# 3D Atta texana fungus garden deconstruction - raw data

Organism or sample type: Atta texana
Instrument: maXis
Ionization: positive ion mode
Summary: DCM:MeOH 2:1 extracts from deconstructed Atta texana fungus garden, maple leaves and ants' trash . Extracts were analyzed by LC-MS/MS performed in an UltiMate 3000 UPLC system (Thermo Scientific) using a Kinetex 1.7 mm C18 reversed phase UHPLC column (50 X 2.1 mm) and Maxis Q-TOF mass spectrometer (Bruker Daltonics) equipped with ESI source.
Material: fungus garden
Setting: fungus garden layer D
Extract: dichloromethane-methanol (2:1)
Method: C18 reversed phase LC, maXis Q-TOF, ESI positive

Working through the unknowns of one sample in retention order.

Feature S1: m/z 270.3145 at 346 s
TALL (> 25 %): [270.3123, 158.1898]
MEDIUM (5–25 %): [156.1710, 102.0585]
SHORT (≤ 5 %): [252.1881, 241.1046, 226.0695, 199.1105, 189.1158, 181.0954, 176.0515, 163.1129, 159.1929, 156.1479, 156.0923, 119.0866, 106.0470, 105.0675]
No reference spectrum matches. Formula candidates: C18H40N+, score 0.13. By mass alone: 158.1898 C10H24N+.

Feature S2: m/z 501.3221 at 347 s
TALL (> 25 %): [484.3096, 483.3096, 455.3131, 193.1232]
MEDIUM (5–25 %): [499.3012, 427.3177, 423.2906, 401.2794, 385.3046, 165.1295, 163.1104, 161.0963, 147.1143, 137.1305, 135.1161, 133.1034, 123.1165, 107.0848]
Peaks explained: 483.3096 C30H43O5+, 455.3131 C29H43O4+, 161.0963 C11H13O+, 135.1161 C10H15+. Tentative composition C30H45O6+. Confidence 0.57.

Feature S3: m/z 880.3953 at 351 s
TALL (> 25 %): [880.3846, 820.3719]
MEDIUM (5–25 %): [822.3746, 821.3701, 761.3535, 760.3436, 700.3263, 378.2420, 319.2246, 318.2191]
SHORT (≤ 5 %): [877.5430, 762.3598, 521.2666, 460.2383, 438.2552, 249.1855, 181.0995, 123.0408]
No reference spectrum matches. No confident formula. Losses from the precursor: C2H4O2 to 820.3719.

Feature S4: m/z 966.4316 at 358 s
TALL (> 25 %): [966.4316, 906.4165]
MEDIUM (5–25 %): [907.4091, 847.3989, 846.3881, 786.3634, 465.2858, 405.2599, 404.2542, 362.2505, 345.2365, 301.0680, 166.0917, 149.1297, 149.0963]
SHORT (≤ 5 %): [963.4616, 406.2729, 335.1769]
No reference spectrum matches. No confident formula. By mass alone: 149.0963 C10H13O+.

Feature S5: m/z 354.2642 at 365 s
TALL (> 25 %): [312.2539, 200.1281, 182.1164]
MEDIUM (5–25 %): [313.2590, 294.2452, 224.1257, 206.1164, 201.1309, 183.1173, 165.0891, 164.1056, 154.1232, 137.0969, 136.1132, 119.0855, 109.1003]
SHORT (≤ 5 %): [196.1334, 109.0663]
The ion is C20H36NO4+. This scan alone may not settle the call.

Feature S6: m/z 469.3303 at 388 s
TALL (> 25 %): [469.3263, 423.3250, 189.1632, 163.0752, 149.0592]
MEDIUM (5–25 %): [424.3316, 271.2060, 235.1707, 233.1535, 231.1363, 217.1574, 187.1485, 175.1467, 161.1324, 147.1172, 135.0812, 133.0989, 119.0859]
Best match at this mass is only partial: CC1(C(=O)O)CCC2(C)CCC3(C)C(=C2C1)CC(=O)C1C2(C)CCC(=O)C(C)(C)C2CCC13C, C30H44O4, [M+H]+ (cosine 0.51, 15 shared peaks). No confident formula. Losses from the precursor: CH2O2 to 423.3250. By mass alone: 161.1324 C12H17+, 147.1172 C11H15+, 119.0859 C9H11+.

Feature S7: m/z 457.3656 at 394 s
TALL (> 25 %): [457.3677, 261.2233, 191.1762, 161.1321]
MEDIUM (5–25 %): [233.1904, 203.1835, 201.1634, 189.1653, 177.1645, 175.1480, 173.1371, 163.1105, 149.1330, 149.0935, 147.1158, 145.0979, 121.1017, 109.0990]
Fragments: 161.1321 C12H17+, 149.1330 C11H17+. The ion is C30H49O3+.

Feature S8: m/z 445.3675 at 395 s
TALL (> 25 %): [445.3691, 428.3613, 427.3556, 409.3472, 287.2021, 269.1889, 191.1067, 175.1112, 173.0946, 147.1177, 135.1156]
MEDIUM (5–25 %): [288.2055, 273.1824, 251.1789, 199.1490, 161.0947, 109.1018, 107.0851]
The ion is C29H49O3+. This scan alone may not settle the call. Confidence 0.95.
Structure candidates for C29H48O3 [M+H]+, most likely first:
- 12% 23-methylergosta-7, 22-diene-3beta, 5alpha, 6beta-triol, CC(=CC(C)C1CCC2C3=CC(O)C4(O)CC(O)CCC4(C)C3CCC21C)C(C)C(C)C
- 5% C=C1C(=CC=C2CCCC3(C)C2CCC3C(C)CCCC(O)(CC)CC)CC(O)CC1O
- 3% 24-ethylcholesta-7,22E-diene-3beta,5alpha,6beta-triol, CCC(C=CC(C)C1CCC2C3=CC(O)C4(O)CC(O)CCC4(C)C3CCC21C)C(C)C
- 80% other

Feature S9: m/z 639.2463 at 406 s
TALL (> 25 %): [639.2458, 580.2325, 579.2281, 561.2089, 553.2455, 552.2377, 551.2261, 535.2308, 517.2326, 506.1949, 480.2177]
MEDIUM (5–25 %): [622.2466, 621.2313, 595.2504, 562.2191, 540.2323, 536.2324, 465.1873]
C35H35N4O8+; most likely C35H34N4O8 as [M+H]+. No structure assigned.

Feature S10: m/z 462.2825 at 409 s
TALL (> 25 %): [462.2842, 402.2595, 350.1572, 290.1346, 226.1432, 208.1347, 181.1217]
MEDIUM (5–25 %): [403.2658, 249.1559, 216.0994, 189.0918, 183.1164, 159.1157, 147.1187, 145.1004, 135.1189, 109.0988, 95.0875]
Peaks explained: 402.2595 C22H37NNaO4+, 226.1432 C12H20NO3+, 181.1217 C11H17O2+. Tentative composition C24H41NNaO6+. Confidence 0.73.

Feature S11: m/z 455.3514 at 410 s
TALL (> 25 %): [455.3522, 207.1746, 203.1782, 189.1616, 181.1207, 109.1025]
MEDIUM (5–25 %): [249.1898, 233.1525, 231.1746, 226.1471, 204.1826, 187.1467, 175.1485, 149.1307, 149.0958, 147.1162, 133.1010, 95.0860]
The ion is C30H47O3+. This scan alone may not settle the call.

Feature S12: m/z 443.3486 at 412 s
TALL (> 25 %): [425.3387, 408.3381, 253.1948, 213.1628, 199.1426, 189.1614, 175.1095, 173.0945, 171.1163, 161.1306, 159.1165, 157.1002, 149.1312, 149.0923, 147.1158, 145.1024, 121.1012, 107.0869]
Tentative composition C27H48NaO3+. Confidence 0.86.
Structure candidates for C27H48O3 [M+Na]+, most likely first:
- 25% Cholestane-3,5,6-triol, CC(C)CCCC(C)C1CCC2C3CC(O)C4(O)CC(O)CCC4(C)C3CCC12C
- 14% 5beta-Cholestane-3beta,7alpha,25-triol, CC(CCCC(C)(C)O)C1CCC2C3C(O)CC4CC(O)CCC4(C)C3CCC12C
- 61% other

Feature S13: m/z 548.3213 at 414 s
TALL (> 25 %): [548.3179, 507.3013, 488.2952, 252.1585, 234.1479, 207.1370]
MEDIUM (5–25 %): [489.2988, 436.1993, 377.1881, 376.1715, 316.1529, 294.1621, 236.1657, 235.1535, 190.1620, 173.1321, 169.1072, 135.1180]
C28H47NNaO8+; most likely C28H47NO8 as [M+Na]+. No structure assigned. This scan alone may not settle the call. Confidence 0.74.

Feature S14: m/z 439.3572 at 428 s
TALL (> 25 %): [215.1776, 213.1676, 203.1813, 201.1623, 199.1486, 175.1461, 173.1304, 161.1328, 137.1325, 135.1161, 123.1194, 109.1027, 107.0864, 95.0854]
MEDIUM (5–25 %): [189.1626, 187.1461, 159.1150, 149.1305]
The ion is C30H47O2+.

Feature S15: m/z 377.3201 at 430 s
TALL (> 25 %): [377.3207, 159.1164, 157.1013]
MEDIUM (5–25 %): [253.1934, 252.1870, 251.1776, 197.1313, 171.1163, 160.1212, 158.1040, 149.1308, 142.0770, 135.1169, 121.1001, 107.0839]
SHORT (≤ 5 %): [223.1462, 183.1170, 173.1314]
Tentative composition C28H41+. Confidence 0.75.

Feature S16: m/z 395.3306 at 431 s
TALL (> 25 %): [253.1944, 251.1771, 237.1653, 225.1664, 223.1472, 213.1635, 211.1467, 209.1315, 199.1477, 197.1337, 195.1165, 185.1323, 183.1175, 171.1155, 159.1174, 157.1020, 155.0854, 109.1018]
The ion is C28H43O+.

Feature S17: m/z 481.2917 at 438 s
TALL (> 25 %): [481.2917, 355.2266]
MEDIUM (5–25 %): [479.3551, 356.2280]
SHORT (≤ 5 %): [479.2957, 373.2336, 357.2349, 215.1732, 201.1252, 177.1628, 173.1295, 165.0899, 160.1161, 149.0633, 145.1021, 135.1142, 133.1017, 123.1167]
C28H42NaO5+; most likely C28H42O5 as [M+Na]+. No structure assigned. This scan alone may not settle the call. Confidence 0.78.
Structure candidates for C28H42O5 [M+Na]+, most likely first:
- 30% Chaxine B, CC(C)C(C)C=CC(C)C1CCC2C(=CC(=O)OC3(C)CCC(O)CC3=O)C(=O)CCC21C
- 3% CC(C)C(C)C=CC(C)C1CCC2C(=CC(=O)OC3CCC(C)(O)C(=O)C3)C(=O)CCC21C
- 67% other

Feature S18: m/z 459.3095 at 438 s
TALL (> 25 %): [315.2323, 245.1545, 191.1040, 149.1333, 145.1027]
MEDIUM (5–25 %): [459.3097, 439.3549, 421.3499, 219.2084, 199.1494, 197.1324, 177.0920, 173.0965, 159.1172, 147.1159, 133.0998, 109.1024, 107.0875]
The ion is C28H43O5+. This scan alone may not settle the call. Confidence 0.92.

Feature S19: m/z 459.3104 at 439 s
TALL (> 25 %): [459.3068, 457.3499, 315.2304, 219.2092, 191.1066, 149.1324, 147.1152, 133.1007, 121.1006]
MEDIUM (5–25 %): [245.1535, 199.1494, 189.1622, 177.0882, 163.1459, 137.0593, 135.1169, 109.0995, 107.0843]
The ion is C28H43O5+. This scan alone may not settle the call. Confidence 0.93.

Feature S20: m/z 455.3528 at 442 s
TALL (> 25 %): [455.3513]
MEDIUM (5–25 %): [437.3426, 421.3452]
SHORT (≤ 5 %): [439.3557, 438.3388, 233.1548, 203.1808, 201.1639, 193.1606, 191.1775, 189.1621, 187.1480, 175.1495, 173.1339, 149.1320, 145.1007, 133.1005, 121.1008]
The ion is C30H47O3+. This scan alone may not settle the call.

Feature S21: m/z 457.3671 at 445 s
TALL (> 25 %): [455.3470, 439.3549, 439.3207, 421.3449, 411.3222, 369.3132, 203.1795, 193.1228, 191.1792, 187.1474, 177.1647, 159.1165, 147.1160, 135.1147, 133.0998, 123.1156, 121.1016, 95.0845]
C30H49O3+; most likely C30H48O3 as [M+H]+. No structure assigned. Confidence 0.72.

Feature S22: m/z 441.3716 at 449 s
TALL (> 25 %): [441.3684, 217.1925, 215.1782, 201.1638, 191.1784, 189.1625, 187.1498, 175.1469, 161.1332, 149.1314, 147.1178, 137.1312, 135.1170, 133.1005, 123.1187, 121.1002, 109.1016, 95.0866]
The ion is C30H49O2+. This scan alone may not settle the call.

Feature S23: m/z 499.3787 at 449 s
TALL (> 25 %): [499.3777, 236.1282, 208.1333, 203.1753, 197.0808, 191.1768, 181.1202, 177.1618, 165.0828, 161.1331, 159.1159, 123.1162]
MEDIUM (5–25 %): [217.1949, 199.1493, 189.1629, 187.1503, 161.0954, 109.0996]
Tentative composition C32H51O4+.

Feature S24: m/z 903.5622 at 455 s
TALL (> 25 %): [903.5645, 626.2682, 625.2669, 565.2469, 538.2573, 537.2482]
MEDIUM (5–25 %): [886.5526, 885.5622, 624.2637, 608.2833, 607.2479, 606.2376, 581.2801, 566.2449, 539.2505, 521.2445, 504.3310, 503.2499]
C55H75N4O7+; most likely C55H74N4O7 as [M+H]+. No structure assigned. Likely class: Tetrapyrroles and derivatives. This scan alone may not settle the call. Confidence 0.73.
Structure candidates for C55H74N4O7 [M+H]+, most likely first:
- 38% C=Cc1c(C)c2cc3nc(c4c5nc(cc6[nH]c(cc1[nH]2)c(C)c6CC)C(C)=C5C(=O)OC4(O)C(=O)OC)C(CCC(=O)OCC=C(C)CCCC(C)CCCC(C)CCCC(C)C)C3C
- 62% other

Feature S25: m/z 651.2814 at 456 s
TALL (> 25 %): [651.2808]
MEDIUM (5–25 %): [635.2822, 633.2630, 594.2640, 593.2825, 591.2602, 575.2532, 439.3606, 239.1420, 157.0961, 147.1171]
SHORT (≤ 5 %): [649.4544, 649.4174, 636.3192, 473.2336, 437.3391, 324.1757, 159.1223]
Tentative composition C37H39N4O7+. This scan alone may not settle the call.
